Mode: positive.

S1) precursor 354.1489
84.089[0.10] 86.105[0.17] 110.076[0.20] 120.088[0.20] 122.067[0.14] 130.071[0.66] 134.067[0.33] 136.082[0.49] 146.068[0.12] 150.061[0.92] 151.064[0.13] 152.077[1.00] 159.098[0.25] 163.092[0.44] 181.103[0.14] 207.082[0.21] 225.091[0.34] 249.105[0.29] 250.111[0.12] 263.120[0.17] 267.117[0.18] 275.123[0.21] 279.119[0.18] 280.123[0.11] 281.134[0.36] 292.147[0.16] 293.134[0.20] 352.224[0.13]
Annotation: Best ion formula, uncertain: C19H20N3O4+. Some main peaks are unassigned, so the spectrum may be mixed. Eluted at 3.2 min.

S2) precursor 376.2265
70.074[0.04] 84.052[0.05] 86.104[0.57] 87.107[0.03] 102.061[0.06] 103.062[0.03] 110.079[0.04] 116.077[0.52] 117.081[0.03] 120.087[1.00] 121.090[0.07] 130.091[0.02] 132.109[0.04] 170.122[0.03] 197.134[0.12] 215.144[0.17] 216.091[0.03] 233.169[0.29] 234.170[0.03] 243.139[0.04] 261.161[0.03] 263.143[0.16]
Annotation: The ion is C20H30N3O4+. Some main peaks are unassigned, so the spectrum may be mixed. Eluted at 3.4 min.

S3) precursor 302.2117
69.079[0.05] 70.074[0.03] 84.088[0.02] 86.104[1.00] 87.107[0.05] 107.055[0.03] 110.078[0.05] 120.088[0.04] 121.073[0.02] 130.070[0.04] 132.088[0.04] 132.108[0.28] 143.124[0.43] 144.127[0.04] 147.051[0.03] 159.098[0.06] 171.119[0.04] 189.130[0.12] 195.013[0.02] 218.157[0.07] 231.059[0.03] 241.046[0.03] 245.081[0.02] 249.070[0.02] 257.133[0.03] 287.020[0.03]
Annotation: Best ion formula, uncertain: C14H28N3O4+. Some main peaks are unassigned, so the spectrum may be mixed. Eluted at 3.3 min.

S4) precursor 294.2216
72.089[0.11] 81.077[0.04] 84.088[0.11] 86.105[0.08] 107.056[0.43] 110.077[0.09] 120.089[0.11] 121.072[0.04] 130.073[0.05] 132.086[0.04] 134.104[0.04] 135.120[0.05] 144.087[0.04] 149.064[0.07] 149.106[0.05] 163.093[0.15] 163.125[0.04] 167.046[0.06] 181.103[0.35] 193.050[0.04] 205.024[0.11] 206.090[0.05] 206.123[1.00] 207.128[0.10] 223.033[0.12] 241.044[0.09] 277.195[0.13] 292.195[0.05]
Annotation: Best ion formula, uncertain: C16H28N3O2+. Some main peaks are unassigned, so the spectrum may be mixed. Eluted at 3.4 min.

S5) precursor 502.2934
72.089[0.04] 86.104[0.02] 112.119[0.02] 137.066[0.20] 138.069[0.02] 179.077[0.05] 206.122[0.03] 235.149[0.17] [C18H19+] 236.133[1.00] 237.136[0.17] 250.148[0.08] 253.160[0.06] [C18H21O+] 279.138[0.02] 306.222[0.16] 307.207[0.19] [C22H27O+] 308.210[0.04] 324.232[0.12] 325.235[0.03] 485.268[0.09] [C27H37N2O6+ (NH3 lost)] 486.270[0.03] 502.294[0.44] [precursor]
Annotation: Best ion formula, uncertain: C27H40N3O6+. Eluted at 3.5 min.
Possible structures for C27H39N3O6 [M+H]+ (probability): COc1cc(CCC(=O)NCCCN(CCCCN)C(=O)CCc2ccc(O)c(OC)c2)ccc1O (in silico) 0.09; COc1cc(CCC(=O)NCCCCNCCCNC(=O)CCc2ccc(O)c(OC)c2)ccc1O (in silico) 0.04; other 0.87

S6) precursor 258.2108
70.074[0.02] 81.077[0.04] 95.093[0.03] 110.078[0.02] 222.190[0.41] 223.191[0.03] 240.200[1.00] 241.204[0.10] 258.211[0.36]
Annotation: Losses from the precursor: H2O to 240.200, 2 H2O to 222.190. Eluted at 3.3 min.

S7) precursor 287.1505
84.089[0.03] 92.057[0.16] 103.061[0.02] 107.057[0.05] 107.094[0.03] 108.051[0.29] 109.054[0.03] 109.073[0.03] 110.076[0.04] 119.093[0.03] 120.087[0.03] 132.086[0.03] 133.104[0.03] 137.112[0.06] 155.092[0.03] 156.017[0.14] 158.066[0.05] 159.093[0.03] 159.124[0.04] 213.114[0.03] [C11H17O4+ (CH7NaO2 lost)] 215.130[0.71] [C11H19O4+ (CH5NaO2 lost)] 216.134[0.04] 229.084[0.03] 243.083[0.03] 261.101[0.03] 285.133[0.03] 285.165[0.10] 287.151[1.00] [precursor]
Annotation: C12H24NaO6+; most likely C12H24O6 as [M+Na]+. No structure assigned. Likely class: Carboxylic acids and derivatives. This scan alone may not settle the call. Eluted at 3.5 min.
Possible structures for C12H24O6 [M+Na]+ (probability): 3-[2-[2-(2-propoxyethoxy)ethoxy]ethoxy]propanoic acid, CCCOCCOCCOCCOCCC(=O)O 0.39; other 0.61

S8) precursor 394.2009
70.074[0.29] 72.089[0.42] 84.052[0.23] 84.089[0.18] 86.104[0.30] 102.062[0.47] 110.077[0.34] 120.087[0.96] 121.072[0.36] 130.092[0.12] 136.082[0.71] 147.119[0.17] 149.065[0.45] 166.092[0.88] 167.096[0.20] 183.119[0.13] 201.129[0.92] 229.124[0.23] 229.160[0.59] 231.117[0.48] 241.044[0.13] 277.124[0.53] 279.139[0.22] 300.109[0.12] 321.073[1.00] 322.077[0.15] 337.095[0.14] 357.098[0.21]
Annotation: Best ion formula, uncertain: C19H28N3O6+. This scan alone may not settle the call. Eluted at 3.2 min.

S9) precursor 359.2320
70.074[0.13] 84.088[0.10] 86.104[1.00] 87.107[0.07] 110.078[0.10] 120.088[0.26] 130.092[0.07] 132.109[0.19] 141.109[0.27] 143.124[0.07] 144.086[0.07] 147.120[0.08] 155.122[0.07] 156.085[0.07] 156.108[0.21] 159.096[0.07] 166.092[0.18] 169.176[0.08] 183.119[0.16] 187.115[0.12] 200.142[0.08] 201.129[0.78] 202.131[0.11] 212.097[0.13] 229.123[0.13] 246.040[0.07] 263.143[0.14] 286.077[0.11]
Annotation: Best ion formula, uncertain: C16H31N4O5+. This scan alone may not settle the call. Some main peaks are unassigned, so the spectrum may be mixed. Eluted at 3.3 min.

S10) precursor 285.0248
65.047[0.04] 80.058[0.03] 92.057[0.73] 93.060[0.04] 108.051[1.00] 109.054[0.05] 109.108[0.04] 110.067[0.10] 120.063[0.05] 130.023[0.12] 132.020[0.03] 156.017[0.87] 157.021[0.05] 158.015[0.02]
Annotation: Best ion formula, uncertain: C10H10ClN4O2S+. This scan alone may not settle the call. Some main peaks are unassigned, so the spectrum may be mixed. Eluted at 3.4 min.

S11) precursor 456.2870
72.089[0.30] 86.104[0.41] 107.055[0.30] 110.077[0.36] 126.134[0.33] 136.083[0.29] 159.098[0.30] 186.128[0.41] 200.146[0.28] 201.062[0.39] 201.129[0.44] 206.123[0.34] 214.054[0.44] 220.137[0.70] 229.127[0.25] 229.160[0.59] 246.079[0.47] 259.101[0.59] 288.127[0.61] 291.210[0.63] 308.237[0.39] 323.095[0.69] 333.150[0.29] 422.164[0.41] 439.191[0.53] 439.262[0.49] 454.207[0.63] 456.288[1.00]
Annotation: Best ion formula, uncertain: C21H38N5O6+. This scan alone may not settle the call. Eluted at 3.5 min.

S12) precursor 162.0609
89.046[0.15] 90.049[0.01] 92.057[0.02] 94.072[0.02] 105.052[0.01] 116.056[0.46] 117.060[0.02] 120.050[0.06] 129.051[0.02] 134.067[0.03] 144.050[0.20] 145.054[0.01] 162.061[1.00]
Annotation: Losses from the precursor: H2O to 144.050, C2H2O to 120.050, CH2O2 to 116.056. Eluted at 3.3 min.

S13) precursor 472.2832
72.089[0.10] 100.083[0.02] 107.056[0.10] 112.119[0.04] 137.066[0.24] 149.066[0.04] 179.076[0.06] 205.139[0.16] 206.123[1.00] 207.126[0.14] 220.138[0.07] 223.149[0.05] [C17H19+] 235.149[0.18] [C18H19+] 236.133[0.97] 237.136[0.15] 250.148[0.08] 253.159[0.05] [C18H21O+] 276.212[0.12] 277.196[0.17] [C21H25+] 278.199[0.03] 294.222[0.11] 306.222[0.13] 307.206[0.16] 308.209[0.04] 324.232[0.11] 455.257[0.16] [C26H35N2O5+ (NH3 lost)] 456.261[0.06] 472.284[0.63] [precursor]
Annotation: Best ion formula, uncertain: C26H38N3O5+. Eluted at 3.5 min.
Possible structures for C26H37N3O5 [M+H]+ (probability): COc1cc(CCC(=O)NCCCN(CCCCN)C(=O)CCc2ccc(O)cc2)ccc1O (in silico) 0.07; COc1cc(CCC(=O)NCCCCNCCCNC(=O)CCc2ccc(O)cc2)ccc1O (in silico) 0.03; other 0.90

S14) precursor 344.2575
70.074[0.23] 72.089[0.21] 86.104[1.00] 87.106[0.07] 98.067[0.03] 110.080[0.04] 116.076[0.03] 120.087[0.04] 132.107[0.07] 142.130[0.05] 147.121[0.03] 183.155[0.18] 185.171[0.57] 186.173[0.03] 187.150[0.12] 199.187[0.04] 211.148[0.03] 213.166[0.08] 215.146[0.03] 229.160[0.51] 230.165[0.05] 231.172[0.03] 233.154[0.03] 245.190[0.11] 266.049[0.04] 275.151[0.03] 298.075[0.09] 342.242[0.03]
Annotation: C17H34N3O4+; most likely C17H33N3O4 as [M+H]+. No structure assigned. Some main peaks are unassigned, so the spectrum may be mixed. Eluted at 3.4 min.

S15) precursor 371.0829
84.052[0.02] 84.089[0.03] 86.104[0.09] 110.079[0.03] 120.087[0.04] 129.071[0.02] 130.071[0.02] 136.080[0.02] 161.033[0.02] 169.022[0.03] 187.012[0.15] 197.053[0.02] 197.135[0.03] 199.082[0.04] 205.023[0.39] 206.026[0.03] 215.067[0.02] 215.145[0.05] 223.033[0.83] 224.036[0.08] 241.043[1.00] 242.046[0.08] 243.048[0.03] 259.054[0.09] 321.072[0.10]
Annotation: Likely metal adduct ion. This scan alone may not settle the call. Eluted at 3.3 min.

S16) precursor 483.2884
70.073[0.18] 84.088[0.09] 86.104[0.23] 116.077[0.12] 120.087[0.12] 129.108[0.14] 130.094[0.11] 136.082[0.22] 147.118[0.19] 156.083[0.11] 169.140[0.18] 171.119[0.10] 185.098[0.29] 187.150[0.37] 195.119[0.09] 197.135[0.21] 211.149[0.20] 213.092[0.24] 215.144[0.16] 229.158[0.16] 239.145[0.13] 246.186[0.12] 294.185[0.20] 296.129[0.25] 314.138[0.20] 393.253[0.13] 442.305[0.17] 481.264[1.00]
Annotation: Small ions: 156.083 C11H10N+, 147.118 C11H15+. Eluted at 3.4 min.

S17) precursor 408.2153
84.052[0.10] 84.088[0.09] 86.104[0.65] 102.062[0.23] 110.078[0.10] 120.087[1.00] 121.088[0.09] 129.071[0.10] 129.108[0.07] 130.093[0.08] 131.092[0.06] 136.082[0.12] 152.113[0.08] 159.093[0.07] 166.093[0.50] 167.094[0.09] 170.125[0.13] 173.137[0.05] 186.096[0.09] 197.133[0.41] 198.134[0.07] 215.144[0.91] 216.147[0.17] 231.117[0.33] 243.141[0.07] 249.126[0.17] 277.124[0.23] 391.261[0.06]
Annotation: The ion is C20H30N3O6+. This scan alone may not settle the call. Eluted at 3.6 min.

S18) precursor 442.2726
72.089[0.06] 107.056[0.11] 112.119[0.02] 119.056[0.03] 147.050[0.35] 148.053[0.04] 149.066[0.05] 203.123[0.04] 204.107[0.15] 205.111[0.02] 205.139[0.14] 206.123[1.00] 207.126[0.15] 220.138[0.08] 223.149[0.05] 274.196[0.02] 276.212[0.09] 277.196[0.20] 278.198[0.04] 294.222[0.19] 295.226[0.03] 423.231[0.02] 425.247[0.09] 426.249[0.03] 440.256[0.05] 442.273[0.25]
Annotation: Best ion formula, uncertain: C25H36N3O4+. This scan alone may not settle the call. Some main peaks are unassigned, so the spectrum may be mixed. Eluted at 3.6 min.

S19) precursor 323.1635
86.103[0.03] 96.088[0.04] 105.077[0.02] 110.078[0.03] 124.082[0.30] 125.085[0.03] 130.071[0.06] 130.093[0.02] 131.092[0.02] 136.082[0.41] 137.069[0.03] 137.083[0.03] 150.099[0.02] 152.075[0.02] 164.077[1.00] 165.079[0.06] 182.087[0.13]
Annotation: Best ion formula, uncertain: C16H23N2O5+. Some main peaks are unassigned, so the spectrum may be mixed. Eluted at 3.5 min.

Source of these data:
Species: Mus musculus
Instrument: impact
Extract: 50% methanol
Health: healthy
Treatment: uninfected control
Method: LC-MS C18 positive ESI, maXis Impact
Latitude and longitude as deposited: 32.84 N, 117.26 W
Material: feces
Infection phase: post
Time: day 10 post-infection
Tags: Chagas, fecal, Trypanosoma cruzi
